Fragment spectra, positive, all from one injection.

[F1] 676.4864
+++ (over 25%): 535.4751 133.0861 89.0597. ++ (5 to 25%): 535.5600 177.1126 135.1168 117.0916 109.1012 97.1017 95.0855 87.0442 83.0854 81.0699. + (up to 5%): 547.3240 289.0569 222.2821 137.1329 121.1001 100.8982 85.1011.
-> Ion formula probably C32H70NO13+. Class: Organooxygen compounds. Elutes at 9.3 min.

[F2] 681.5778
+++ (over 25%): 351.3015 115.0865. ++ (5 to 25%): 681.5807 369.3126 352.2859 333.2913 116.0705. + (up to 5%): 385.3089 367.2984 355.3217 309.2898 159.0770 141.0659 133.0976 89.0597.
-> [M+H]+ of C40H76N2O6; a weak lead is CCCCCCCCCCCCCC(CC(=O)NC(CCCN)C(=O)O)OC(=O)CC(O)CCCCCCCC1CC1CCCCCC or something close to it. Class: Carboxylic acids and derivatives. Elutes at 9.3 min.
Ranked candidates for C40H76N2O6 [M+H]+: CCCCCCCCCCCCCC(CC(=O)NC(CCCN)C(=O)O)OC(=O)CC(O)CCCCCCCC1CC1CCCCCC (26%) | CCCCCCCCCCCCCC(CC(=O)NC(CCCN)C(=O)O)OC(=O)C(O)CCCCCCCCC1CC1CCCCCC (22%) | not listed (52%)

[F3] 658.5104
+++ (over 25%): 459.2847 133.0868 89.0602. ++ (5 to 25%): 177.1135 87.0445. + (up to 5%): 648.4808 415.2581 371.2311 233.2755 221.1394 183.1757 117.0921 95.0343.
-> Composition C33H72NO11+; not identified further. Class: Organooxygen compounds. A better scan would help confirm this. Elutes at 9.4 min.
Ranked candidates for C33H68O11 [M+NH4]+: CCCCCCCCCCCC(C)OCCOCCOCCOCCOCCOCCOCCOCCOCCOCCO (17%) | C13-Alcohol-10-ethoxylate, CCCCCCCCCCCCCOCCOCCOCCOCCOCCOCCOCCOCCOCCOCCO (13%) | not listed (70%)

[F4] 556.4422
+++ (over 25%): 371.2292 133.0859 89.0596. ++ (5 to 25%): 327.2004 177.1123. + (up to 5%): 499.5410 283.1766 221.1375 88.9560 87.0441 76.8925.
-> Likely Octaethylene glycol monododecyl ether, CCCCCCCCCCCCOCCOCCOCCOCCOCCOCCOCCOCCO or a close isomer (C28H58O9, [M+NH4]+). Class: Organooxygen compounds. Elutes at 9.4 min.
Ranked candidates for C28H58O9 [M+NH4]+: Octaethylene glycol monododecyl ether, CCCCCCCCCCCCOCCOCCOCCOCCOCCOCCOCCOCCO (74%) | not listed (26%)

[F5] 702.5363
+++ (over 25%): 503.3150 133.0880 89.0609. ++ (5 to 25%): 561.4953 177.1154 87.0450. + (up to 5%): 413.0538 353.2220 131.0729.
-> Ion formula probably C35H76NO12+. Elutes at 9.4 min.

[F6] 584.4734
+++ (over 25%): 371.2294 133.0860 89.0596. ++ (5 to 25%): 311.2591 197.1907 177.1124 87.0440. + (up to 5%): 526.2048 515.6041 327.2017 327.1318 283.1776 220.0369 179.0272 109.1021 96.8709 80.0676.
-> [M+NH4]+ of C30H62O9; a weak lead is CCCCCCCCCCCCCCOCCOCCOCCOCCOCCOCCOCCOCCO or something close to it. Elutes at 9.5 min.
Ranked candidates for C30H62O9 [M+NH4]+: CCCCCCCCCCCCCCOCCOCCOCCOCCOCCOCCOCCOCCO (58%) | not listed (42%)

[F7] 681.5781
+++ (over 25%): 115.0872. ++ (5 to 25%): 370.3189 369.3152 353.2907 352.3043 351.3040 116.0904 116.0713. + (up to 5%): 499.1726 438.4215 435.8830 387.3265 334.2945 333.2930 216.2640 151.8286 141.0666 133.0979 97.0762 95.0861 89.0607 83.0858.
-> [M+H]+ of C40H76N2O6; a weak lead is CCCCCCCCCCCCCC(CC(=O)NC(CCCN)C(=O)O)OC(=O)CC(O)CCCCCCCC1CC1CCCCCC or something close to it. Elutes at 9.5 min.
Ranked candidates for C40H76N2O6 [M+H]+: CCCCCCCCCCCCCC(CC(=O)NC(CCCN)C(=O)O)OC(=O)CC(O)CCCCCCCC1CC1CCCCCC (16%) | CCCCCCCCCCCCCC(CC(=O)NC(CCCN)C(=O)O)OC(=O)C(O)CCCCCCCCC1CC1CCCCCC (16%) | not listed (68%)

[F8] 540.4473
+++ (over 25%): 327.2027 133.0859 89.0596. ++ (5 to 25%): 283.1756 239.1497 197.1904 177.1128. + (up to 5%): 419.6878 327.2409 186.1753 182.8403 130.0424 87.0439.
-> [M+NH4]+ of C28H58O8; a weak lead is CCCCCCCCCCCCCCOCCOCCOCCOCCOCCOCCOCCO or something close to it. Class: Organooxygen compounds. Elutes at 9.5 min.
Ranked candidates for C28H58O8 [M+NH4]+: CCCCCCCCCCCCCCOCCOCCOCCOCCOCCOCCOCCO (60%) | not listed (40%)

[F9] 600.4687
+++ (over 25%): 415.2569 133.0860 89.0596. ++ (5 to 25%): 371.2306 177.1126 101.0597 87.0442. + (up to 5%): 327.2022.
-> Likely Polidocanol, CCCCCCCCCCCCOCCOCCOCCOCCOCCOCCOCCOCCOCCO or a close isomer (C30H62O10, [M+NH4]+). Elutes at 9.5 min.
Ranked candidates for C30H62O10 [M+NH4]+: Polidocanol, CCCCCCCCCCCCOCCOCCOCCOCCOCCOCCOCCOCCOCCO (85%) | not listed (15%)

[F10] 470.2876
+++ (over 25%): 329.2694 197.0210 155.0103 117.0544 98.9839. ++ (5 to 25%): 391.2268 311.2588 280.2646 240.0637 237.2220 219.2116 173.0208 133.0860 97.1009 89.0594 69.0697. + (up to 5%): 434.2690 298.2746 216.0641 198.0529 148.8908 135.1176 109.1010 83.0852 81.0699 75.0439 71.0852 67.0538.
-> A weak lead: LPE 16:0;O, C21H44NO8P, [M+H]+. Elutes at 9.5 min.

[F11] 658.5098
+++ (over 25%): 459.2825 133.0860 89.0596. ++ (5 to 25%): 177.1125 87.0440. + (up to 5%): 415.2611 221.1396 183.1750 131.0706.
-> Ion C33H72NO11+, likely [M+NH4]+ of C33H68O11; structure open. Elutes at 9.5 min.
Ranked candidates for C33H68O11 [M+NH4]+: C13-Alcohol-10-ethoxylate, CCCCCCCCCCCCCOCCOCCOCCOCCOCCOCCOCCOCCOCCOCCO (23%) | CCCCCCCCCCCC(C)OCCOCCOCCOCCOCCOCCOCCOCCOCCOCCO (20%) | CC(C)CCCCCCCCCCOCCOCCOCCOCCOCCOCCOCCOCCOCCOCCO (5%) | not listed (52%)

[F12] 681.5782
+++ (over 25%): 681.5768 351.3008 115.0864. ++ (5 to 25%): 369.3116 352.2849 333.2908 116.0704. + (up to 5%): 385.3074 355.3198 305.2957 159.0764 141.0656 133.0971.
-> [M+H]+ of C40H76N2O6; a weak lead is CCCCCCCCCCCCCC(CC(=O)NC(CCCN)C(=O)O)OC(=O)CC(O)CCCCCCCC1CC1CCCCCC or something close to it. Elutes at 9.5 min.
Ranked candidates for C40H76N2O6 [M+H]+: CCCCCCCCCCCCCC(CC(=O)NC(CCCN)C(=O)O)OC(=O)CC(O)CCCCCCCC1CC1CCCCCC (18%) | CCCCCCCCCCCCCC(CC(=O)NC(CCCN)C(=O)O)OC(=O)C(O)CCCCCCCCC1CC1CCCCCC (18%) | not listed (64%)

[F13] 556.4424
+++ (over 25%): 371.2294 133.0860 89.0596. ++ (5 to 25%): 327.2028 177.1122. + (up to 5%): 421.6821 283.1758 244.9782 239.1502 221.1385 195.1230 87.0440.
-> Likely Octaethylene glycol monododecyl ether, CCCCCCCCCCCCOCCOCCOCCOCCOCCOCCOCCOCCO or a close isomer (C28H58O9, [M+NH4]+). Elutes at 9.5 min.
Ranked candidates for C28H58O9 [M+NH4]+: Octaethylene glycol monododecyl ether, CCCCCCCCCCCCOCCOCCOCCOCCOCCOCCOCCOCCO (71%) | not listed (29%)

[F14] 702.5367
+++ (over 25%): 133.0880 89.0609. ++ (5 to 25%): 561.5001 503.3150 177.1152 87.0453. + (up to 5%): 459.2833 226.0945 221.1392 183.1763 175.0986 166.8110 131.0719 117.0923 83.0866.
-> Ion formula probably C35H76NO12+. Elutes at 9.6 min.

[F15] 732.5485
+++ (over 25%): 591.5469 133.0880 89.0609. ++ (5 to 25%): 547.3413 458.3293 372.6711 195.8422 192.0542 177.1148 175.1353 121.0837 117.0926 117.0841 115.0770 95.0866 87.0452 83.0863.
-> Ion formula probably C36H78NO13+. A better scan would help confirm this. Elutes at 9.6 min.

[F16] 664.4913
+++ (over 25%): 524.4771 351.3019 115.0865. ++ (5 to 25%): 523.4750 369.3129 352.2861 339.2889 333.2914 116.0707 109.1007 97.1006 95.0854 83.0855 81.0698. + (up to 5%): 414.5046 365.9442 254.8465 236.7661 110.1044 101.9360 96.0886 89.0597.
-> Ion formula probably C35H71NO8P+. A better scan would help confirm this. Elutes at 9.6 min.

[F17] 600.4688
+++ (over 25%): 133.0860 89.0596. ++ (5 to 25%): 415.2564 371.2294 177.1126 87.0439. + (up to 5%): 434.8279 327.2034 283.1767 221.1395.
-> Likely Polidocanol, CCCCCCCCCCCCOCCOCCOCCOCCOCCOCCOCCOCCOCCO or a close isomer (C30H62O10, [M+NH4]+). Class: Organooxygen compounds. Elutes at 9.6 min.
Ranked candidates for C30H62O10 [M+NH4]+: Polidocanol, CCCCCCCCCCCCOCCOCCOCCOCCOCCOCCOCCOCCOCCO (86%) | not listed (14%)

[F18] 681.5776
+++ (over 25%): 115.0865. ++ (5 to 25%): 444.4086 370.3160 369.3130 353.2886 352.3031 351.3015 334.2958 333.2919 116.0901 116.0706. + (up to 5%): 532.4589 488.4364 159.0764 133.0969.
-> [M+H]+ of C40H76N2O6; a weak lead is CCCCCCCCCCCCCC(CC(=O)NC(CCCN)C(=O)O)OC(=O)CC(O)CCCCCCCC1CC1CCCCCC or something close to it. Elutes at 9.6 min.
Ranked candidates for C40H76N2O6 [M+H]+: CCCCCCCCCCCCCC(CC(=O)NC(CCCN)C(=O)O)OC(=O)CC(O)CCCCCCCC1CC1CCCCCC (16%) | CCCCCCCCCCCCCC(CC(=O)NC(CCCN)C(=O)O)OC(=O)C(O)CCCCCCCCC1CC1CCCCCC (16%) | not listed (68%)

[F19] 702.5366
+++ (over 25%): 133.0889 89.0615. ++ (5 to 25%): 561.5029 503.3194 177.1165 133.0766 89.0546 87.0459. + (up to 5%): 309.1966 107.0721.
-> Ion formula probably C35H76NO12+. Much of the strong signal is not assigned to this ion. Elutes at 9.6 min.

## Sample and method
Sample origin: Burkholderia
Instrument: Orbitrap ID-X
Study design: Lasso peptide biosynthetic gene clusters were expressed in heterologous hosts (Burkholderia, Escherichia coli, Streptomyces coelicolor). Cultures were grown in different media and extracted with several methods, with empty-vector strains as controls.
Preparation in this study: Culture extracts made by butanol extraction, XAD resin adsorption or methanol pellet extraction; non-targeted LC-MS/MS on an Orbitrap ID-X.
Run details: medium: M20; method: Orbitrap ID-X LC-MS/MS; extract: methanol pellet extraction
Study: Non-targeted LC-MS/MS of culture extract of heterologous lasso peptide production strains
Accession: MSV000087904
